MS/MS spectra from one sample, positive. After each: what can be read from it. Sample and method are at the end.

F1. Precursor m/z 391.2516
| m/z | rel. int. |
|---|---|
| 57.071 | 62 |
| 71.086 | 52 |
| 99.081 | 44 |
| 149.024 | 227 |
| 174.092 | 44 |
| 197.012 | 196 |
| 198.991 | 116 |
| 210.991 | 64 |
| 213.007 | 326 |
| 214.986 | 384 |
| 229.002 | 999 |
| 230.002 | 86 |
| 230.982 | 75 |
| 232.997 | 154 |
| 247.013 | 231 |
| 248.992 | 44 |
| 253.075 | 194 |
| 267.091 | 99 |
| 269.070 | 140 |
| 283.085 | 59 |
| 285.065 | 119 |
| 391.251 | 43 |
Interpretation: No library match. Formula: undetermined. Low-mass fragments fit 71.086 C5H11+, 57.071 C4H9+. Retention time: 36.5 min.

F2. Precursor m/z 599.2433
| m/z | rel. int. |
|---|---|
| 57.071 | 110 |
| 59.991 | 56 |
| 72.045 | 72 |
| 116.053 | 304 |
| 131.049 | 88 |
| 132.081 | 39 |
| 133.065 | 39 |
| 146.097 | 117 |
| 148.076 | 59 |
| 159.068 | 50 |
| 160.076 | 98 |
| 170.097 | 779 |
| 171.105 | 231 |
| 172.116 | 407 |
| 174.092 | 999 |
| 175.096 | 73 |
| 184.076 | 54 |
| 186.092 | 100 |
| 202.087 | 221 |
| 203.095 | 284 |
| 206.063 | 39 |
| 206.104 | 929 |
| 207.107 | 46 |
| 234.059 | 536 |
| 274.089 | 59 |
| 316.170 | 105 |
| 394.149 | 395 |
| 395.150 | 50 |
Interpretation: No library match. Ranked ion formulas (unconfirmed): C31H39N2O8S+ (score 0.11, explains 97%). Low-mass fragments fit 170.097 C12H12N+, 146.097 C10H12N+, 72.045 C3H6NO+, 57.071 C4H9+. Retention time: 36.6 min.

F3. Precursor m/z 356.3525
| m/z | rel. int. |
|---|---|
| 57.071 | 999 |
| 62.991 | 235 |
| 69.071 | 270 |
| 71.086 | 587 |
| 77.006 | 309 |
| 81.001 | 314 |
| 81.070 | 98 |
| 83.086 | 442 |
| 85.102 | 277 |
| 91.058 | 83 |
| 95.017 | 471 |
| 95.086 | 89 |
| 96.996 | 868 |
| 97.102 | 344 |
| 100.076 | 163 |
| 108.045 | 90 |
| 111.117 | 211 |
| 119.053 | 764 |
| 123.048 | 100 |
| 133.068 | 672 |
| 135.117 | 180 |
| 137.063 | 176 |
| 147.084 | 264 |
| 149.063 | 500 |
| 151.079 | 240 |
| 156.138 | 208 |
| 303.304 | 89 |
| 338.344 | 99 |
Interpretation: Ion C22H46NO2+, likely [M+H]+ of C22H45NO2; structure open. Much of the strong signal is not assigned to this ion. Retention time: 36.6 min.

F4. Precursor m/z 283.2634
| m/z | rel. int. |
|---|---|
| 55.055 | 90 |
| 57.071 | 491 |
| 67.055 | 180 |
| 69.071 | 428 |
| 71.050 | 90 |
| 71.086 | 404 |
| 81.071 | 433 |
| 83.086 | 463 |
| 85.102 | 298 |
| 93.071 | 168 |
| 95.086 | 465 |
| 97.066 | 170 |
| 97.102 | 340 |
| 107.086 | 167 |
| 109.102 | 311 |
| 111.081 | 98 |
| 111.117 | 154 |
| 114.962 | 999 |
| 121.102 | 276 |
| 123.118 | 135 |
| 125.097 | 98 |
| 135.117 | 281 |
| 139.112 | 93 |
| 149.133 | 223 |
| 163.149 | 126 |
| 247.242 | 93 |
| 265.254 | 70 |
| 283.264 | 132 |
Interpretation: The ion is C18H35O2+. Retention time: 36.7 min.
Assigned peaks: m/z 283.264 C18H35O2+ precursor | m/z 265.254 C18H33O+ (H2O lost) | m/z 149.133 C11H17+ (C7H18O2 lost) | m/z 139.112 C9H15O+ (C9H20O lost) | m/z 135.117 C10H15+ (C8H20O2 lost) | m/z 125.097 C8H13O+ (C10H22O lost) | m/z 123.118 C9H15+ (C9H20O2 lost) | m/z 121.102 C9H13+ (C9H22O2 lost) | m/z 111.117 C8H15+ (C10H20O2 lost) | m/z 111.081 C7H11O+ (C11H24O lost) | m/z 109.102 C8H13+ (C10H22O2 lost) | m/z 107.086 C8H11+ (C10H24O2 lost) | m/z 97.102 C7H13+ (C11H22O2 lost) | m/z 97.066 C6H9O+ (C12H26O lost) | m/z 95.086 C7H11+ (C11H24O2 lost) | m/z 93.071 C7H9+ (C11H26O2 lost) | m/z 85.102 C6H13+ (C12H22O2 lost) | m/z 83.086 C6H11+ | m/z 81.071 C6H9+ | m/z 71.086 C5H11+ | m/z 71.050 C4H7O+ | m/z 69.071 C5H9+ | m/z 67.055 C5H7+ | m/z 57.071 C4H9+ | m/z 55.055 C4H7+

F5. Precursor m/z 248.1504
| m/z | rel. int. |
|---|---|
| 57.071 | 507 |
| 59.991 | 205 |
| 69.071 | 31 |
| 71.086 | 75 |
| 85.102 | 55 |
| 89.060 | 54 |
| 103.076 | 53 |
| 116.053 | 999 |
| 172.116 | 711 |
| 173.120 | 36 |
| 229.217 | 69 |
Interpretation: Tentatively propyl N,N-dibutylcarbamodithioate, CCCCN(CCCC)C(=S)SCCC or a related isomer (C12H25NS2, [M+H]+). Retention time: 36.8 min.
Chance of each structure for C12H25NS2 [M+H]+: propyl N,N-dibutylcarbamodithioate, CCCCN(CCCC)C(=S)SCCC (0.32) | not listed (0.68)
Assigned peaks: m/z 172.116 C9H18NS+ (C3H8S lost) | m/z 116.053 C5H10NS+ (C7H16S lost) | m/z 85.102 C6H13+ (C6H13NS2 lost) | m/z 71.086 C5H11+ (C7H15NS2 lost) | m/z 59.991 CH2NS+ (C11H24S lost) | m/z 57.071 C4H9+ (C8H17NS2 lost)

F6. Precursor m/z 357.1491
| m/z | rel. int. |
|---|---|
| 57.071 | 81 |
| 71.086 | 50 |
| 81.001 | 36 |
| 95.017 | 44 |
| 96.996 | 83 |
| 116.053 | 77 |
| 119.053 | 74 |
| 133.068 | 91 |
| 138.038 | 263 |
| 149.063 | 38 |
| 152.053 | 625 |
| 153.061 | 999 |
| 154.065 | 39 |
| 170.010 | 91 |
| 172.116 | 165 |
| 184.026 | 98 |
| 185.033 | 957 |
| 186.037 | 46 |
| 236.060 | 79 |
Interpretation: Ion C17H29N2S3+, likely [M+H]+ of C17H28N2S3; structure open. Retention time: 37.2 min.
Chance of each structure for C17H28N2S3 [M+H]+: CCCCN(CCCC)C(=S)SSc1ccc(N(C)C)cc1 (in silico) (0.16) | CC(C)CN(CC(C)C)C(=S)SSc1ccc(N(C)C)cc1 (in silico) (0.04) | not listed (0.80)
Assigned peaks: m/z 185.033 C8H11NS2+• | m/z 184.026 C8H10NS2+ (C9H19NS lost) | m/z 172.116 C9H18NS+ (C8H11NS2 lost) | m/z 170.010 C7H8NS2+ (C10H21NS lost) | m/z 153.061 C8H11NS+• | m/z 152.053 C8H10NS+ | m/z 138.038 C7H8NS+ | m/z 116.053 C5H10NS+ | m/z 71.086 C5H11+ | m/z 57.071 C4H9+

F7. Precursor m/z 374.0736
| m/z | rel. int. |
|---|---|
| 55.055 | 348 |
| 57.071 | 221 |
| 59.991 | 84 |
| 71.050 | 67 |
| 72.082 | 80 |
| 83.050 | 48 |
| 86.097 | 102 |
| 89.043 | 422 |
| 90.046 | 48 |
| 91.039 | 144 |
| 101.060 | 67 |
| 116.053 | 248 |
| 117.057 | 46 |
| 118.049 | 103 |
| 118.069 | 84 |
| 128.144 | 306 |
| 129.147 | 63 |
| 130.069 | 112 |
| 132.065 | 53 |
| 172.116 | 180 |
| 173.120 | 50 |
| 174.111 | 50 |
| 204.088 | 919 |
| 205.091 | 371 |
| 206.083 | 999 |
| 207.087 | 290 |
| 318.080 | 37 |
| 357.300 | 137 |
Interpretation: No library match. Ranked ion formulas (unconfirmed): C15H20NO6S2+ (score 0.09, explains 89%). Low-mass fragments fit 128.144 C8H18N+, 101.060 C5H9O2+, 86.097 C5H12N+, 72.082 C4H10N+, 71.050 C4H7O+, 57.071 C4H9+, 55.055 C4H7+. Retention time: 37.3 min.

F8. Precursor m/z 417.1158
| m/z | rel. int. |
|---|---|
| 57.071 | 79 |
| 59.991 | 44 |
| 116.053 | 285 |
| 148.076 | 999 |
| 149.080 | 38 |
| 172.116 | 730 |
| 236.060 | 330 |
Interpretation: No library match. Ranked ion formulas (unconfirmed): C17H25N2O6S2+ (score 0.25, explains 91%). Low-mass fragments fit 57.071 C4H9+. Retention time: 37.6 min.

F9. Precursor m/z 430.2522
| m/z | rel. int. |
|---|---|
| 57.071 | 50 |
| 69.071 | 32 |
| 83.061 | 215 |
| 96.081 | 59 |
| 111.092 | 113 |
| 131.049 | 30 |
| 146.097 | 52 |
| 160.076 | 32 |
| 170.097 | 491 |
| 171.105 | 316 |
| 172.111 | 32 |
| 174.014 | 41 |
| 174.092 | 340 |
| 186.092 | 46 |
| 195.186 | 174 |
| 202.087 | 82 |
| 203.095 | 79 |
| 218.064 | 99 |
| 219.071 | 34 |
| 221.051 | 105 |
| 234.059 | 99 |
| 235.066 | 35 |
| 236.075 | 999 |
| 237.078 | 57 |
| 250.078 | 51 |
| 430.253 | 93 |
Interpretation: Ion formula probably C24H36N3O2S+. Retention time: 37.7 min.
Assigned peaks: m/z 430.253 C24H36N3O2S+ precursor | m/z 236.075 C12H14NO2S+ (C12H22N2 lost) | m/z 234.059 C12H12NO2S+ (C12H24N2 lost) | m/z 221.051 C11H11NO2S+• | m/z 218.064 C12H12NOS+ | m/z 202.087 C12H12NO2+ | m/z 195.186 C12H23N2+ | m/z 186.092 C12H12NO+ | m/z 174.092 C11H12NO+ | m/z 171.105 C12H13N+• | m/z 170.097 C12H12N+ | m/z 146.097 C10H12N+ | m/z 111.092 C6H11N2+ | m/z 96.081 C6H10N+ | m/z 83.061 C4H7N2+ | m/z 57.071 C4H9+

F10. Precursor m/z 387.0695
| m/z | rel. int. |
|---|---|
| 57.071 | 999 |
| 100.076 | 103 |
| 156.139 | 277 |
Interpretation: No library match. Ranked ion formulas (unconfirmed): C19H20BrN2O2+ (score 0.13, explains 90%). Low-mass fragments fit 100.076 C5H10NO+, 57.071 C4H9+. Retention time: 37.7 min.

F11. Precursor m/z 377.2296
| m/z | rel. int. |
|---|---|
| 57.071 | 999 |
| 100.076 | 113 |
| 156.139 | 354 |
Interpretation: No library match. Ranked ion formulas (unconfirmed): C17H33N2O7+ (score 0.41, explains 77%). Low-mass fragments fit 100.076 C5H10NO+, 57.071 C4H9+. Retention time: 37.7 min.

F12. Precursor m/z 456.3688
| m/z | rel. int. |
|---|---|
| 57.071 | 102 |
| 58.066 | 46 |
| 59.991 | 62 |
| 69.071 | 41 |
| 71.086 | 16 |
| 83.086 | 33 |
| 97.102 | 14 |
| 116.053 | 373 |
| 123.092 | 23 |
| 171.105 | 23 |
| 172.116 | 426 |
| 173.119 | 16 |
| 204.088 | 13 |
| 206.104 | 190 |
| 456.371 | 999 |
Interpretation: Ion formula probably C27H54NS2+. Retention time: 38.2 min.
Chance of each structure for C27H53NS2 [M+H]+: CCCCCCCCC=CCCCCCCCCSC(=S)N(CCCC)CCCC (in silico) (0.15) | not listed (0.85)
Assigned peaks: m/z 456.371 C27H54NS2+ precursor | m/z 206.104 C9H20NS2+ | m/z 172.116 C9H18NS+ | m/z 116.053 C5H10NS+ | m/z 83.086 C6H11+ | m/z 69.071 C5H9+ | m/z 59.991 CH2NS+ | m/z 58.066 C3H8N+ | m/z 57.071 C4H9+

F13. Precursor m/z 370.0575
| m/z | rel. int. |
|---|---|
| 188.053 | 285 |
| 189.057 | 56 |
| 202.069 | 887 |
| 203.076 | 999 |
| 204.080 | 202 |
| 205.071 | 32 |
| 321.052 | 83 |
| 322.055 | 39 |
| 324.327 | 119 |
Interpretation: Ion formula probably C19H17N2S3+. The selected precursor is its M+1 isotope peak. Retention time: 38.2 min.

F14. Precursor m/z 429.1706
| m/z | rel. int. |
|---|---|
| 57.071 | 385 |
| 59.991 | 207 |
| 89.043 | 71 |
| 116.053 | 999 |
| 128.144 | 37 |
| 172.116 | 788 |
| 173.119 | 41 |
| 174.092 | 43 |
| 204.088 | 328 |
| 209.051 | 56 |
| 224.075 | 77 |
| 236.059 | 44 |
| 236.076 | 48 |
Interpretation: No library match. Ranked ion formulas (unconfirmed): C19H29N2O7S+ (score 0.11, explains 94%). Low-mass fragments fit 57.071 C4H9+. Retention time: 38.4 min.

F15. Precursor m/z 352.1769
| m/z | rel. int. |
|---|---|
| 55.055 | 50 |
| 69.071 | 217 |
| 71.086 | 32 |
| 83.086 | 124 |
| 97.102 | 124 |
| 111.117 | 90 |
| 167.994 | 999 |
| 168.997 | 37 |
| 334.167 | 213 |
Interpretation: Tentatively 1-(1,3-benzothiazol-2-ylsulfanyl)dodecan-2-ol, CCCCCCCCCCC(O)CSc1nc2ccccc2s1 or a related isomer (C19H29NOS2, [M+H]+). Class: Benzothiazoles. Retention time: 38.5 min.
Chance of each structure for C19H29NOS2 [M+H]+: 1-(1,3-benzothiazol-2-ylsulfanyl)dodecan-2-ol, CCCCCCCCCCC(O)CSc1nc2ccccc2s1 (0.29) | CCCCCCCCCC(C)(O)CSc1nc2ccccc2s1 (in silico) (0.03) | not listed (0.68)
Assigned peaks: m/z 334.167 C19H28NS2+ (H2O lost) | m/z 167.994 C7H6NS2+ (C12H24O lost) | m/z 111.117 C8H15+ | m/z 97.102 C7H13+ | m/z 83.086 C6H11+ | m/z 69.071 C5H9+ | m/z 55.055 C4H7+

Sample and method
Run type: blank
Method: hydroxyl derivatization
Dataset: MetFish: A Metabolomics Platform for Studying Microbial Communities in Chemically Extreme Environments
